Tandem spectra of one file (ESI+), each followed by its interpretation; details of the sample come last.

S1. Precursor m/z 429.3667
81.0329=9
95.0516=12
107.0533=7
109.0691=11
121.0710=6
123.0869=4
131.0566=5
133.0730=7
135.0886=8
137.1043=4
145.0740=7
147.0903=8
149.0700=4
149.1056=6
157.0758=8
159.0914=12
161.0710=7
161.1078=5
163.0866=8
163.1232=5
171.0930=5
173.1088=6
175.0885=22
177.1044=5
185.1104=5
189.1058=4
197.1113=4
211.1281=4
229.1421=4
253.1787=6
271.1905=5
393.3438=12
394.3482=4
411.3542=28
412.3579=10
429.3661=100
Mass differences fit H2O to 411.3542, 2 H2O to 393.3438. Low-mass fragments fit 163.1232 C10H15N2+, 161.1078 C10H13N2+, 159.0914 C10H11N2+, 157.0758 C10H9N2+. Often a marker: 159.0914 (tryptophan immonium); isomers are possible. Observed at 6.9 min.

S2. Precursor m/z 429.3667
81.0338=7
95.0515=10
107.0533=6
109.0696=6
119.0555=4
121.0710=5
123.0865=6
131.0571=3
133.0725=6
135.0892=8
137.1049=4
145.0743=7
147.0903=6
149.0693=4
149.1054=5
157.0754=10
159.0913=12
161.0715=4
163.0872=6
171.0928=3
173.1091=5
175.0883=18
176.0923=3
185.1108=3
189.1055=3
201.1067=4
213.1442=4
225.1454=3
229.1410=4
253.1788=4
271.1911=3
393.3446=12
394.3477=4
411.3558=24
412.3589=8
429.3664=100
Mass differences fit H2O to 411.3558, 2 H2O to 393.3446. Low-mass fragments fit 159.0913 C10H11N2+, 81.0338 C5H5O+. Often a marker: 159.0913 (tryptophan immonium); isomers are possible. Observed at 6.9 min.

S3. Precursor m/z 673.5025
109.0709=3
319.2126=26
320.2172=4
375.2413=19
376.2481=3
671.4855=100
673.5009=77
Unassigned. Observed at 7.0 min.

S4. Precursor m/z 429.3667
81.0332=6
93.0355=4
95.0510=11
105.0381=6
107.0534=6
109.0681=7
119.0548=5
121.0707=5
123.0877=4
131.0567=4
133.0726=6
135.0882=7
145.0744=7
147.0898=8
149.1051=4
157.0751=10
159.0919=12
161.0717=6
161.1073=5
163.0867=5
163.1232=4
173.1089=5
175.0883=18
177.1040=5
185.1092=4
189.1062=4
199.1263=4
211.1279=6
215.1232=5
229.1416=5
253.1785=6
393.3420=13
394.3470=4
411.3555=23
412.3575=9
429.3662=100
Mass differences fit H2O to 411.3555. Low-mass fragments fit 163.1232 C10H15N2+, 161.1073 C10H13N2+, 159.0919 C10H11N2+, 81.0332 C5H5O+. Often a marker: 159.0919 (tryptophan immonium); isomers are possible. Observed at 7.0 min.

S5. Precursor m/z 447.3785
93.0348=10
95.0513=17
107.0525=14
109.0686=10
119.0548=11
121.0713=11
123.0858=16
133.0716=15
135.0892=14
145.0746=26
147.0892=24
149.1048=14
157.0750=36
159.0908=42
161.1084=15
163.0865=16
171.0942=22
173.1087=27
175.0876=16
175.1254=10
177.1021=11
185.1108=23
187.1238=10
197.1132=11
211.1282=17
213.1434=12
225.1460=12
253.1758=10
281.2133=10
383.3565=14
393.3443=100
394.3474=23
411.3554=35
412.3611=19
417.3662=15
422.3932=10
Mass differences fit CH2O to 417.3662, 2 H2O to 411.3554. Observed at 7.0 min.

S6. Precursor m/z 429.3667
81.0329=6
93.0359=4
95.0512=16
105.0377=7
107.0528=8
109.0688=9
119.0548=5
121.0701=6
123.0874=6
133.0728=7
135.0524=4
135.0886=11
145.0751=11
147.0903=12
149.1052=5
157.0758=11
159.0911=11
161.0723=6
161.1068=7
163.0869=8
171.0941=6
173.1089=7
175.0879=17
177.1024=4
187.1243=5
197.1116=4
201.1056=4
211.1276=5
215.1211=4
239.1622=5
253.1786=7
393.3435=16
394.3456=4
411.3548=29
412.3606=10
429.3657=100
Mass differences fit H2O to 411.3548. Low-mass fragments fit 161.1068 C10H13N2+, 157.0758 C10H9N2+. Observed at 7.0 min.

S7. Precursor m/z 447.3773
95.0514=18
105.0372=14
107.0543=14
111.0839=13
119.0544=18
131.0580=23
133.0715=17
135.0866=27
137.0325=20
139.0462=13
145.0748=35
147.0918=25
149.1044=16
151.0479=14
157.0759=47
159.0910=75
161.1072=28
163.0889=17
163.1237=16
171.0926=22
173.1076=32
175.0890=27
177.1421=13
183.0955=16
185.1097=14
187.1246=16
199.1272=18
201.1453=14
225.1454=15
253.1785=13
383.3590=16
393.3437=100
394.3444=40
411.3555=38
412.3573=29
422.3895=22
Mass differences fit 2 H2O to 411.3555, 3 H2O to 393.3437. Low-mass fragments fit 173.1076 C11H13N2+, 161.1072 C10H13N2+, 157.0759 C10H9N2+, 147.0918 C9H11N2+. Observed at 7.0 min.

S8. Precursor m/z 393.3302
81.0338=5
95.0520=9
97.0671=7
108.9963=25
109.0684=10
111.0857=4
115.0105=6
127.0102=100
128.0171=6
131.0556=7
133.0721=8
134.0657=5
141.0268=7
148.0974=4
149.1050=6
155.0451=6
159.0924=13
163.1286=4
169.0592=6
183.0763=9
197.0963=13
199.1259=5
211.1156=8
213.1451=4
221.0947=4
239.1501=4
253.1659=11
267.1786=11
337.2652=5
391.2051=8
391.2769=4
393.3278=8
Low-mass fragments fit 155.0451 C6H7N2O3+, 81.0338 C5H5O+. Observed at 7.1 min.

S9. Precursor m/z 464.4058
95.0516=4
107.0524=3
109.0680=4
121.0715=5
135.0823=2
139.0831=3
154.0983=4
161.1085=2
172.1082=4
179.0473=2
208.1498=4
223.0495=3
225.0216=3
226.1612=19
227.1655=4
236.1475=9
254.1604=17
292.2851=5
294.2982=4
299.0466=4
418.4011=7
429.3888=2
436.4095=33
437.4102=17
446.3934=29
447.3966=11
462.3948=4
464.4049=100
Mass differences fit H2O to 446.3934, CO to 436.4095. Low-mass fragments fit 172.1082 C7H14N3O2+. Observed at 7.1 min.

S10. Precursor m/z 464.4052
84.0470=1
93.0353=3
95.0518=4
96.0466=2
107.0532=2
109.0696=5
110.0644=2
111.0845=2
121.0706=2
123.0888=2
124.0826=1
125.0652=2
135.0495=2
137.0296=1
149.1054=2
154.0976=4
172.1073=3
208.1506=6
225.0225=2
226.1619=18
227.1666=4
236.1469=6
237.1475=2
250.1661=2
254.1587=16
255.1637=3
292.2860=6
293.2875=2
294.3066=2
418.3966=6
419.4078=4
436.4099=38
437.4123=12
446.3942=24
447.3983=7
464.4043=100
Mass differences fit H2O to 446.3942, CO to 436.4099. Low-mass fragments fit 154.0976 C7H12N3O+. Observed at 7.2 min.

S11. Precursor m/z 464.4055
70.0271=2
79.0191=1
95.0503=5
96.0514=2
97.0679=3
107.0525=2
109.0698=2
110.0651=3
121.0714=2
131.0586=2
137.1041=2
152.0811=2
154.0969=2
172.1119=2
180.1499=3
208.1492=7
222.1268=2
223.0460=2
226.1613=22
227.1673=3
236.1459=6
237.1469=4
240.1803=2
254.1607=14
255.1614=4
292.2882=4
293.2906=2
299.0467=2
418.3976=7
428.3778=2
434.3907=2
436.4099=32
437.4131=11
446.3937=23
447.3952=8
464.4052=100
Mass differences fit H2O to 446.3937, CO to 436.4099. Low-mass fragments fit 172.1119 C12H14N+. Observed at 7.2 min.

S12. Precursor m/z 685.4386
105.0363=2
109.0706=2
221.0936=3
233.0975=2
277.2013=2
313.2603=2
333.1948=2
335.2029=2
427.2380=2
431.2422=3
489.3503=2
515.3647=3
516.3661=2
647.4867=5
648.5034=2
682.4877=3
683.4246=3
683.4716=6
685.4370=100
Ion formula probably C42H63NaO4P+. This ion alone may not settle the call. Observed at 7.2 min.

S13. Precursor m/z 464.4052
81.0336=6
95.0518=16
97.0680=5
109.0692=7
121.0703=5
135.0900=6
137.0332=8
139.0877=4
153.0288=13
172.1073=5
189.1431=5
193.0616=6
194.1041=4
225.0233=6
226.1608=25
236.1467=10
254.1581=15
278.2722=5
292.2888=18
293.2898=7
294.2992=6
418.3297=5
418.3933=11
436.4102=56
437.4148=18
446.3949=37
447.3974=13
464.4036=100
Mass differences fit H2O to 446.3949, CO to 436.4102. Low-mass fragments fit 81.0336 C5H5O+. Observed at 7.3 min.

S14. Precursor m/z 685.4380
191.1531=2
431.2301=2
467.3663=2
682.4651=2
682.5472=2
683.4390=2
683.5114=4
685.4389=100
Ion formula C42H63NaO4P+; adduct and structure open. This ion alone may not settle the call. Observed at 7.3 min.

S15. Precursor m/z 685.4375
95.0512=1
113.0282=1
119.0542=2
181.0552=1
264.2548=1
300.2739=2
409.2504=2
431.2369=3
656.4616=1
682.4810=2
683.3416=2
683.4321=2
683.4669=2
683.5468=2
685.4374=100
Ion formula C42H63NaO4P+; adduct and structure open. This ion alone may not settle the call. Observed at 7.3 min.

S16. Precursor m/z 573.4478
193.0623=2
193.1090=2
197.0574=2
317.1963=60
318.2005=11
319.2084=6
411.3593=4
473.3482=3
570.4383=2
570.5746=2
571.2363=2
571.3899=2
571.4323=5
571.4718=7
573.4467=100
Ranked ion formulas (unconfirmed): C31H61N2O7+ (42% of fragment height). Observed at 7.6 min.

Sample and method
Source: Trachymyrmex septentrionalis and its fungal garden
Acquired on: impact HD
Study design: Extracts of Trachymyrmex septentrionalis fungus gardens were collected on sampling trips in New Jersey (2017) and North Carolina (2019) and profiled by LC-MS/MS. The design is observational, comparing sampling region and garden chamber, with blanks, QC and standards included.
Sample metadata: latitude and longitude as deposited: 39.72 N, 74.69 W; extract: dichloromethane:methanol 2:1; chamber: top; material: fungus garden
Study: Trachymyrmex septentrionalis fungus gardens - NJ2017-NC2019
